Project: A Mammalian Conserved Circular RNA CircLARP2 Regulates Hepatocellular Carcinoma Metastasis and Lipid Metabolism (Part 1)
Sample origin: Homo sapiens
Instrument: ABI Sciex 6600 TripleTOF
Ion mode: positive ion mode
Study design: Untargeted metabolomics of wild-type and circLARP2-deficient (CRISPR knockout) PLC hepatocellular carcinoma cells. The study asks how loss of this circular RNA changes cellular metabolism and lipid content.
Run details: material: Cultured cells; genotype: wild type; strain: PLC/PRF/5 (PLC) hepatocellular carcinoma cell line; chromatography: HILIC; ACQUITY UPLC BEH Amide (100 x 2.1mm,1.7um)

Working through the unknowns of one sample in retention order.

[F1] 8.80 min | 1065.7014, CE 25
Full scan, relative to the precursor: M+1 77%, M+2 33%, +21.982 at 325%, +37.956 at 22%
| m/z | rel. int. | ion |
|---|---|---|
| 84.0448 | 2 |  |
| 96.0444 | 1 |  |
| 98.0600 | 1 |  |
| 126.0549 | 14 | C6H8NO2+ |
| 138.0547 | 10 | C7H8NO2+ |
| 144.0653 | 12 | C6H10NO3+ |
| 168.0653 | 6 | C8H10NO3+ |
| 186.0757 | 40 | C8H12NO4+ |
| 204.0863 | 96 | C8H14NO5+ |
| 222.0956 | 2 |  |
| 252.2681 | 7 | C17H34N+ |
| 256.2628 | 2 |  |
| 264.2680 | 100 | C18H34N+ |
| 282.2787 | 11 | C18H36NO+ |
| 366.1387 | 7 | C14H24NO10+ |
| 490.4985 | 4 | C33H64NO+ |
| 502.4972 | 13 | C34H64NO+ |
| 504.5108 | 2 |  |
| 520.5078 | 65 |  |
| 682.5586 | 5 |  |
| 844.6127 | 11 |  |
| 1047.6919 | 8 | C54H99N2O17+ loss of H2O |
ID: Tentatively CCCCCCCCCCCCCC=CC(O)C(COC1OC(CO)C(OC2OC(CO)C(O)C(OC3OC(CO)C(O)C(O)C3NC(C)=O)C2O)C(O)C1O)NC(=O)CCCCCCCCCCCCCCC or a related isomer (C54H100N2O18, [M+H]+). Class: Sphingolipids.
Possible structures for C54H100N2O18 [M+H]+ (probability): CCCCCCCCCCCCCC=CC(O)C(COC1OC(CO)C(OC2OC(CO)C(O)C(OC3OC(CO)C(O)C(O)C3NC(C)=O)C2O)C(O)C1O)NC(=O)CCCCCCCCCCCCCCC 18%; GA2 d18:1/16:0, CCCCCCCCCCCCCC=CC(O)C(COC1OC(CO)C(OC2OC(CO)C(OC3OC(CO)C(O)C(O)C3NC(C)=O)C(O)C2O)C(O)C1O)NC(=O)CCCCCCCCCCCCCCC 17%; not listed 65%

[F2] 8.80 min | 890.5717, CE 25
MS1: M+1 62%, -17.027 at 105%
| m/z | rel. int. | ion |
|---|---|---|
| 81.0704 | 5 | C6H9+ |
| 85.1017 | 4 |  |
| 86.0969 | 5 |  |
| 91.0546 | 4 | C7H7+ |
| 95.0858 | 6 | C7H11+ |
| 97.1014 | 3 |  |
| 109.1016 | 3 |  |
| 119.0855 | 3 |  |
| 133.1008 | 3 |  |
| 146.9816 | 3 |  |
| 184.0731 | 7 | C5H15NO4P+ |
| 203.1787 | 7 | C15H23+ |
| 253.2525 | 3 |  |
| 269.2257 | 3 |  |
| 327.2886 | 47 | C20H39O3+ |
| 504.3466 | 6 | C26H51NO6P+ |
| 524.3127 | 4 |  |
| 585.5218 | 3 |  |
| 608.2593 | 4 |  |
| 613.5174 | 100 | C40H69O4+ |
| 785.4442 | 4 |  |
| 844.5191 | 8 |  |
ID: Tentatively the lipid PI 37:4 (C46H81O13P, [M+NH4]+).

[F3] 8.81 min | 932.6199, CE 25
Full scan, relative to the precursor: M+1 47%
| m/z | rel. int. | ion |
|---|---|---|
| 79.0545 | 1 |  |
| 81.0704 | 3 |  |
| 83.0858 | 2 |  |
| 86.0966 | 1 |  |
| 93.0702 | 2 |  |
| 95.0858 | 4 | C7H11+ |
| 97.1015 | 2 |  |
| 107.0857 | 2 |  |
| 109.1014 | 3 |  |
| 121.1013 | 3 |  |
| 135.1164 | 2 |  |
| 149.1322 | 1 |  |
| 163.1479 | 2 |  |
| 265.2523 | 3 |  |
| 283.0186 | 1 |  |
| 286.9896 | 24 |  |
| 287.9928 | 4 |  |
| 305.0008 | 1 |  |
| 339.2882 | 5 |  |
| 363.2888 | 2 |  |
| 627.5331 | 100 | C41H71O4+ |
| 864.5010 | 1 |  |
ID: Tentative composition C49H91NO13P+. This spectrum alone may not be enough to confirm it.

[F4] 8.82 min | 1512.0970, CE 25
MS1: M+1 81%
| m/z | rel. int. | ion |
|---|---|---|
| 86.0968 | 5 | C5H12N+ |
| 104.1073 | 1 |  |
| 124.9998 | 1 |  |
| 146.9816 | 3 |  |
| 184.0729 | 100 | C5H15NO4P+ |
| 198.0884 | 3 |  |
| 557.4550 | 1 |  |
| 730.5377 | 1 |  |
| 740.5177 | 2 |  |
| 741.5292 | 1 |  |
| 744.5514 | 1 |  |
| 756.5522 | 15 |  |
| 768.5560 | 1 |  |
| 782.5682 | 2 |  |
| 1512.0964 | 4 | C84H157N2O16P2+ (precursor) |
ID: Tentatively PE-NMe(16:0/20:3(8Z,11Z,14Z)), CCCCCC=CCC=CCC=CCCCCCCC(=O)OC(COC(=O)CCCCCCCCCCCCCCC)COP(=O)(O)OCCNC or a related isomer (C42H78NO8P, [2M+H]+). Class: Glycerophospholipids. Another ion of the same compound would help confirm this.

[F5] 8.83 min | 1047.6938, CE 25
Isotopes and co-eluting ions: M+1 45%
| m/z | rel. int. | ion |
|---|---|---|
| 84.0446 | 2 |  |
| 98.0603 | 1 |  |
| 126.0548 | 13 | C6H8NO2+ |
| 138.0547 | 10 | C7H8NO2+ |
| 144.0652 | 12 | C6H10NO3+ |
| 168.0652 | 5 | C8H10NO3+ |
| 186.0757 | 31 | C8H12NO4+ |
| 204.0862 | 55 | C8H14NO5+ |
| 222.0967 | 2 |  |
| 252.2681 | 7 | C17H34N+ |
| 256.2629 | 3 |  |
| 264.2679 | 100 | C18H34N+ |
| 282.2785 | 12 | C18H36NO+ |
| 366.1389 | 3 |  |
| 370.9422 | 1 |  |
| 490.4975 | 3 |  |
| 502.4973 | 13 | C34H64NO+ |
| 504.5132 | 6 | C34H66NO+ |
| 520.5078 | 46 |  |
| 682.5598 | 7 | C40H76NO7+ |
| 844.6127 | 6 |  |
| 885.6068 | 4 |  |
ID: Tentatively CCCCCCCCCCCCCC=CC(O)C(COC1OC(CO)C(OC2OC(CO)C(O)C(OC3OC(CO)C(O)C(O)C3NC(C)=O)C2O)C(O)C1O)NC(=O)CCCCCCCCCCCCCCC or a related isomer (C54H100N2O18, [M+H-H2O]+). Class: Sphingolipids.

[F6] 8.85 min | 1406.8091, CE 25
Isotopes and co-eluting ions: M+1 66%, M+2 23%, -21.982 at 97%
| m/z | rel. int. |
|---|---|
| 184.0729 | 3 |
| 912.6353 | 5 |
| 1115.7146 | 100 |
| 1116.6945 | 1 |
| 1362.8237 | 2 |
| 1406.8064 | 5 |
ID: Tentatively GM2 d18:1/18:0, CCCCCCCCCCCCCC=CC(O)C(COC1OC(CO)C(OC2OC(CO)C(OC3OC(CO)C(O)C(O)C3NC(C)=O)C(OC3(C(=O)O)CC(O)C(NC(C)=O)C(C(O)C(O)CO)O3)C2O)C(O)C1O)NC(=O)CCCCCCCCCCCCCCCCC or a related isomer (C67H121N3O26, [M+Na]+). Class: Sphingolipids. Another ion of the same compound would help confirm this.

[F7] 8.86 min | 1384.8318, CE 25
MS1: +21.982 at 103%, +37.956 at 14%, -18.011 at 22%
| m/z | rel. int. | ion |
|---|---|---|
| 84.0451 | 2 |  |
| 126.0548 | 13 | C6H8NO2+ |
| 138.0546 | 9 | C7H8NO2+ |
| 144.0652 | 9 | C6H10NO3+ |
| 167.0337 | 2 |  |
| 168.0652 | 6 | C8H10NO3+ |
| 186.0756 | 36 | C8H12NO4+ |
| 204.0861 | 100 | C8H14NO5+ |
| 222.0966 | 1 |  |
| 252.2686 | 2 |  |
| 264.2680 | 40 | C18H34N+ |
| 274.0915 | 17 | C11H16NO7+ |
| 282.2788 | 4 | C18H36NO+ |
| 292.1019 | 9 | C11H18NO8+ |
| 366.1386 | 11 | C14H24NO10+ |
| 518.5277 | 1 |  |
| 530.5291 | 7 |  |
| 532.5480 | 2 |  |
| 548.5390 | 27 |  |
| 710.5912 | 8 |  |
| 872.6452 | 3 |  |
| 1075.7197 | 3 |  |
ID: Tentatively GM2 d18:1/18:0, CCCCCCCCCCCCCC=CC(O)C(COC1OC(CO)C(OC2OC(CO)C(OC3OC(CO)C(O)C(O)C3NC(C)=O)C(OC3(C(=O)O)CC(O)C(NC(C)=O)C(C(O)C(O)CO)O3)C2O)C(O)C1O)NC(=O)CCCCCCCCCCCCCCCCC or a related isomer (C67H121N3O26, [M+H]+). Class: Sphingolipids.
Possible structures for C67H121N3O26 [M+H]+ (probability): GM2 d18:1/18:0, CCCCCCCCCCCCCC=CC(O)C(COC1OC(CO)C(OC2OC(CO)C(OC3OC(CO)C(O)C(O)C3NC(C)=O)C(OC3(C(=O)O)CC(O)C(NC(C)=O)C(C(O)C(O)CO)O3)C2O)C(O)C1O)NC(=O)CCCCCCCCCCCCCCCCC 36%; CCCCCCCCCCCCCC=CC(O)C(COC1OC(CO)C(OC2OC(CO)C(OC3OC(COC4(C(=O)O)CC(O)C(NC(C)=O)C(C(O)C(O)CO)O4)C(O)C(O)C3NC(C)=O)C(O)C2O)C(O)C1O)NC(=O)CCCCCCCCCCCCCCCCC 7%; not listed 57%

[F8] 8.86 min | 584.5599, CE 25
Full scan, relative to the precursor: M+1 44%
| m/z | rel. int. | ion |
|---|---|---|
| 256.2628 | 17 | C16H34NO+ |
| 284.2940 | 2 | C18H38NO+ |
| 311.2944 | 1 | C20H39O2+ |
| 566.5483 | 2 |  |
| 584.5596 | 100 | C36H74NO4+ (precursor) |
ID: Probably Cer 36:0;O3, C36H73NO4, as [M+H]+.

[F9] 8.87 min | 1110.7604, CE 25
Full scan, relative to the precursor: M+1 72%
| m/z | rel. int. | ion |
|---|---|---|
| 86.0966 | 2 |  |
| 126.0548 | 10 | C6H8NO2+ |
| 138.0546 | 9 | C7H8NO2+ |
| 144.0653 | 9 | C6H10NO3+ |
| 168.0651 | 5 | C8H10NO3+ |
| 184.0732 | 4 |  |
| 186.0757 | 34 | C8H12NO4+ |
| 204.0862 | 100 | C8H14NO5+ |
| 222.0963 | 2 |  |
| 252.2673 | 4 |  |
| 256.2645 | 2 |  |
| 264.2680 | 69 | C18H34N+ |
| 282.2784 | 8 | C18H36NO+ |
| 366.1386 | 12 | C14H24NO10+ |
| 490.4980 | 4 |  |
| 502.4983 | 11 | C34H64NO+ |
| 504.5135 | 1 |  |
| 520.5077 | 69 |  |
| 682.5588 | 6 | C35H76N3O9+ |
| 844.6132 | 14 |  |
| 907.5787 | 2 |  |
| 1047.6899 | 13 |  |
ID: Tentatively GA2 d18:1/18:0, CCCCCCCCCCCCCC=CC(O)C(COC1OC(CO)C(OC2OC(CO)C(OC3OC(CO)C(O)C(O)C3NC(C)=O)C(O)C2O)C(O)C1O)NC(=O)CCCCCCCCCCCCCCCCC or a related isomer (C56H104N2O18, [M+NH4]+). Class: Sphingolipids.
Possible structures for C56H104N2O18 [M+NH4]+ (probability): GA2 d18:1/18:0, CCCCCCCCCCCCCC=CC(O)C(COC1OC(CO)C(OC2OC(CO)C(OC3OC(CO)C(O)C(O)C3NC(C)=O)C(O)C2O)C(O)C1O)NC(=O)CCCCCCCCCCCCCCCCC 7%; CCCCCCCCCCCCCC=CC(O)C(COC1OC(CO)C(OC2OC(CO)C(O)C(OC3OC(CO)C(O)C(O)C3NC(C)=O)C2O)C(O)C1O)NC(=O)CCCCCCCCCCCCCCCCC 4%; not listed 89%

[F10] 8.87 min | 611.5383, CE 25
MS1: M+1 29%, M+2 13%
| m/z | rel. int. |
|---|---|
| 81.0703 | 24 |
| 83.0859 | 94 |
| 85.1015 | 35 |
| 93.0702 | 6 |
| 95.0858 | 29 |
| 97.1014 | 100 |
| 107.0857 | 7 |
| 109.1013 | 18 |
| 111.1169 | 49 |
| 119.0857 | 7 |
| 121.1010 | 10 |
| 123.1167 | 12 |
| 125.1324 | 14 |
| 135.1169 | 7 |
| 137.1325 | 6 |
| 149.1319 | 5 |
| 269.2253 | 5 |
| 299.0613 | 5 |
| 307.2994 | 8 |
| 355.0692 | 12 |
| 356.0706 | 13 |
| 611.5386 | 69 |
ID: Tentative formulas, best first: C41H71O3+ (86% of fragment height). The first would be C41H70O3 as [M+H]+. Assuming C41H71O3+: main product ions: 307.2994 C21H39O+, 149.1319 C11H17+, 137.1325 C10H17+, 135.1169 C10H15+, 125.1324 C9H17+, 123.1167 C9H15+, 121.1010 C9H13+, 119.0857 C9H11+, 111.1169 C8H15+, 109.1013 C8H13+, 107.0857 C8H11+, 97.1014 C7H13+, 95.0858 C7H11+, 93.0702 C7H9+, 85.1015 C6H13+, 83.0859 C6H11+, 81.0703 C6H9+. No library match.

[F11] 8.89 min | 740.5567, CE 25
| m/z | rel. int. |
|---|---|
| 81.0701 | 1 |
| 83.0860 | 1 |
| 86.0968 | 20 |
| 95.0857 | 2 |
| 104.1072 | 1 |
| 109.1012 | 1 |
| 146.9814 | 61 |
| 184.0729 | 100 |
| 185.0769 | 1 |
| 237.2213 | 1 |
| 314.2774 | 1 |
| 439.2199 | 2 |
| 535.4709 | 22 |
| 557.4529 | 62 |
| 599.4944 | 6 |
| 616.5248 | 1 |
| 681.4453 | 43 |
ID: Composition C42H79NO7P+; not identified further. This scan alone may not settle the call. The spectrum may be mixed.

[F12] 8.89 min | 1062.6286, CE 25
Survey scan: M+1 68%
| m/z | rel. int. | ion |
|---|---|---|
| 261.0275 | 2 | C12H7NO6+• |
| 279.0382 | 3 | C12H9NO7+• |
| 321.0485 | 1 | C14H11NO8+• |
| 380.2462 | 1 |  |
| 423.0797 | 4 |  |
| 542.2988 | 3 |  |
| 806.3843 | 1 |  |
| 900.5771 | 3 |  |
| 1062.6305 | 100 | C52H97KNO18+ (precursor) |
ID: Tentative composition C52H97KNO18+. Another ion of the same compound would help confirm this.

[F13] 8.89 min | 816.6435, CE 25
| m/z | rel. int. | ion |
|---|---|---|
| 86.0968 | 8 | C5H12N+ |
| 104.1071 | 1 |  |
| 124.9997 | 2 |  |
| 146.9815 | 9 |  |
| 184.0729 | 100 | C5H15NO4P+ |
| 185.0766 | 4 |  |
| 186.0774 | 1 |  |
| 611.5020 | 2 |  |
| 633.4841 | 16 | C35H70O7P+ |
| 757.4763 | 8 |  |
ID: Likely formula C46H90NO8P ([M+H]+, ion C46H91NO8P+). Class: Glycerophospholipids. This scan alone may not settle the call. The spectrum may be mixed.

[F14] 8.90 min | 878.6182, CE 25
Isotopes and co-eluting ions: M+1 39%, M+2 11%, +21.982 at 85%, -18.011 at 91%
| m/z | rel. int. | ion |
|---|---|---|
| 81.0701 | 3 |  |
| 86.0967 | 5 | C5H12N+ |
| 95.0855 | 3 |  |
| 121.1010 | 2 |  |
| 135.1163 | 3 |  |
| 146.9812 | 5 |  |
| 184.0729 | 16 | C9H12O4+• |
| 247.2412 | 2 |  |
| 252.2680 | 19 | C17H34N+ |
| 264.2680 | 100 | C18H34N+ |
| 272.2581 | 7 | C16H34NO2+ |
| 282.2783 | 9 | C18H36NO+ |
| 339.2885 | 6 | C21H39O3+ |
| 506.4929 | 17 | C33H64NO2+ |
| 518.4924 | 54 | C34H64NO2+ |
| 520.5063 | 7 |  |
| 536.5026 | 44 | C34H66NO3+ |
| 579.5308 | 2 |  |
| 601.5180 | 19 |  |
| 695.5009 | 18 |  |
| 819.4904 | 8 |  |
| 860.6076 | 7 | C46H86NO13+ loss of H2O |
ID: Tentatively the lipid Hex2Cer 34:1;O3 (C46H87NO14, [M+H]+).

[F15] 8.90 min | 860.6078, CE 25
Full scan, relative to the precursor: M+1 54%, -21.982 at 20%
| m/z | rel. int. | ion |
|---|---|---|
| 81.0702 | 2 |  |
| 85.0287 | 3 |  |
| 91.0391 | 2 |  |
| 121.1010 | 2 |  |
| 127.0390 | 2 |  |
| 135.1166 | 2 |  |
| 145.0492 | 2 |  |
| 184.0730 | 16 | C9H12O4+• |
| 185.0767 | 2 |  |
| 247.2416 | 3 |  |
| 252.2679 | 19 | C17H34N+ |
| 254.2475 | 2 |  |
| 264.2679 | 100 | C18H34N+ |
| 272.2577 | 7 | C16H34NO2+ |
| 282.2784 | 7 | C18H36NO+ |
| 506.4920 | 13 | C33H64NO2+ |
| 518.4922 | 52 | C34H64NO2+ |
| 520.5079 | 16 | C34H66NO2+ |
| 536.5026 | 23 | C34H66NO3+ |
| 677.5458 | 2 |  |
| 801.5384 | 3 |  |
| 860.6102 | 13 | C46H86NO13+ (precursor) |
ID: Tentatively the lipid Hex2Cer 34:2;O2 (C46H85NO13, [M+H]+).
